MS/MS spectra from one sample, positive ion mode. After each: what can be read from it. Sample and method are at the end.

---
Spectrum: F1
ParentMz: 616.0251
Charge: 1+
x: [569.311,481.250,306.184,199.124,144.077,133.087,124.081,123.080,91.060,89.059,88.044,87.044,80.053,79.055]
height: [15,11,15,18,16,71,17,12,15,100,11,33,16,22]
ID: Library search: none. Formula: undetermined. RT 768 s.

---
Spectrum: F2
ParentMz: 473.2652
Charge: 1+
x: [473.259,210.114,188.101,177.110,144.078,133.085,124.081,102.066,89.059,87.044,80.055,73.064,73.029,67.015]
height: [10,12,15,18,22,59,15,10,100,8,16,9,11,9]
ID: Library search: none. Formula: undetermined. RT 761 s.

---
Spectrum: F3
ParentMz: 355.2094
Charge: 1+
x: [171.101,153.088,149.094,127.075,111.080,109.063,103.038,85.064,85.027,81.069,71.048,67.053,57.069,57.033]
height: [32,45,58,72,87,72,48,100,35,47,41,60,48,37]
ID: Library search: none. Ranked ion formulas (unconfirmed): C19H31O6+, score 0.16. RT 783 s.

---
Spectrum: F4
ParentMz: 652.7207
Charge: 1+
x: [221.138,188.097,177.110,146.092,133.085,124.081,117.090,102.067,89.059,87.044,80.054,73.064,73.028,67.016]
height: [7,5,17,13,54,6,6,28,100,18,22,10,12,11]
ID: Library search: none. Formula: undetermined. RT 769 s.

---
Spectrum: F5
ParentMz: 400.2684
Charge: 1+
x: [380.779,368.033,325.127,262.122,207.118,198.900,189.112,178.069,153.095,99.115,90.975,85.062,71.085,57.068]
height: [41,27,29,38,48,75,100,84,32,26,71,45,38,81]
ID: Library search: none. Formula: undetermined. RT 784 s.

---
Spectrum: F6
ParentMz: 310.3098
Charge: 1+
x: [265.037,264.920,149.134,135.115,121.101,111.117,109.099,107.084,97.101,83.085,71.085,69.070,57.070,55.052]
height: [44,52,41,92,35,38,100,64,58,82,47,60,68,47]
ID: A weak lead: FA 20:1 amide, C20H39NO, [M+H]+. RT 810 s.
Annotated peaks: 135.115 = C10H15+ | 121.101 = C9H13+ | 111.117 = C8H15+ | 109.099 = C8H13+ | 107.084 = C8H11+ | 97.101 = C7H13+ | 83.085 = C6H11+ | 71.085 = C5H11+ | 69.070 = C5H9+ | 57.070 = C4H9+ | 55.052 = C4H7+

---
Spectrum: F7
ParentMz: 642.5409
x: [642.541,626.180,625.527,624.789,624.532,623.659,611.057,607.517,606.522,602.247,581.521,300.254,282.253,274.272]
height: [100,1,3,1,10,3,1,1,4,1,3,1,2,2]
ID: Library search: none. Ranked ion formulas (unconfirmed): C36H72N3O6+, score 0.14. RT 824 s.

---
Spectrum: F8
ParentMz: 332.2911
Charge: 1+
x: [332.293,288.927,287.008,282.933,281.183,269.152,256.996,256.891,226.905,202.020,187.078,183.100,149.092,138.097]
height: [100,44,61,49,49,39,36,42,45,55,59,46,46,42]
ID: Ion formula probably C20H39NNaO+. Another ion of the same compound would help confirm this. Some main peaks are unassigned, so the spectrum may be mixed. RT 809 s.

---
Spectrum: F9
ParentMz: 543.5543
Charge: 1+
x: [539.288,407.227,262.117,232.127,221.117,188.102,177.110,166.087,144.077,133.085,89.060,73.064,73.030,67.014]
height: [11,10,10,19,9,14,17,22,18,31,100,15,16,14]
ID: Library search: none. Formula: undetermined. RT 779 s.

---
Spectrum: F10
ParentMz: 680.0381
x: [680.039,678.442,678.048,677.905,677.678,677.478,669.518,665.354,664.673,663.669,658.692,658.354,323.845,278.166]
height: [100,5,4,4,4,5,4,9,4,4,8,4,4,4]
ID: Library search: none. Formula: undetermined. RT 772 s.

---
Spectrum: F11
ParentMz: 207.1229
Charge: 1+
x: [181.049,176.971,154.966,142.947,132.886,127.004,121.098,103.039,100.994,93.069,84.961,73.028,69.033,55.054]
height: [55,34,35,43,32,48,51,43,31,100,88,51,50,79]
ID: Ion formula probably C9H19O5+. Some main peaks are unassigned, so the spectrum may be mixed. RT 783 s.

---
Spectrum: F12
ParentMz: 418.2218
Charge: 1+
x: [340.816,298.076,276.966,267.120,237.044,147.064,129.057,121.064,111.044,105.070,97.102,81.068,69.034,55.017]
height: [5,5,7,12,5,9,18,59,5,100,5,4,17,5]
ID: Ion formula probably C23H32NO6+. This scan alone may not settle the call. RT 803 s.
Annotated peaks: 267.120 = C14H19O5+ | 147.064 = C6H11O4+ | 121.064 = C8H9O+ | 111.044 = C6H7O2+ | 105.070 = C8H9+ | 97.102 = C7H13+ | 81.068 = C6H9+ | 69.034 = C4H5O+ | 55.017 = C3H3O+

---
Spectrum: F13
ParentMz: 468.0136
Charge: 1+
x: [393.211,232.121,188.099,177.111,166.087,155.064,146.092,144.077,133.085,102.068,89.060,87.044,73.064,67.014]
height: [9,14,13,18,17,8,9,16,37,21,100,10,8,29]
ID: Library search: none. Formula: undetermined. RT 759 s.

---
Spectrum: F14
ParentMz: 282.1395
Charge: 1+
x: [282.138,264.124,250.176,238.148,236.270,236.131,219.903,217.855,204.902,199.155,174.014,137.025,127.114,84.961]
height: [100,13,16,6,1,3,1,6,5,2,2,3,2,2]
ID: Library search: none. Formula: undetermined. Losses from the precursor: CO2 to 238.148, CH2O2 to 236.131. RT 791 s.

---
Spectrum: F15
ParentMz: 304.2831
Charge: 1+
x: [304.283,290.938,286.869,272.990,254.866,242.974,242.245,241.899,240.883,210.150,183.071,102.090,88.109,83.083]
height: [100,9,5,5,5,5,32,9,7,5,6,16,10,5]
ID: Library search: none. Formula: undetermined. RT 789 s.

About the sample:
Organism or sample type: Mus musculus
Mass spectrometer: 6545 Q-TOF LC/MS
Run details: treatment: LPS ARDS plus IL10 engineered EVs; health: ARDS model; extract: chloroform-methanol-water (1:3:1); material: bronchoalveolar lavage fluid; latitude and longitude as deposited: 40.00 N, 83.02 W
Project: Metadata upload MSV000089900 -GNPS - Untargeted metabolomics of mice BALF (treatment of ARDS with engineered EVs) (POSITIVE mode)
